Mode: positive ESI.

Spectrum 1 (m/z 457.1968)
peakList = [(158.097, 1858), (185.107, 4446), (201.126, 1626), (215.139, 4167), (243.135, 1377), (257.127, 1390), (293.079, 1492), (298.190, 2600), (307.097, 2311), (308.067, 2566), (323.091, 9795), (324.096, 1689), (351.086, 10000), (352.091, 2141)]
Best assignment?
Tentative composition C24H29N2O7+. This scan alone may not settle the call. Confidence 0.75. Observed at 205 s.
Peak assignments: 323.091: C19H15O5+; 308.067: C18H12O5+•; 307.097: C19H15O4+; 243.135: C11H19N2O4+; 215.139: C10H19N2O3+; 185.107: C12H13N2+; 158.097: C11H12N+

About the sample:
Organism or sample type: Mus musculus
Acquired on: impact
Extract: methanol-water (1:1)
Health: healthy
Method: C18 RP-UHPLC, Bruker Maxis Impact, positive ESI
Material: caecum tissue
Data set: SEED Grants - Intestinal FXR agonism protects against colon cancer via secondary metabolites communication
Tags: SEED Grants, Mouse, GNPS, Metabolomics
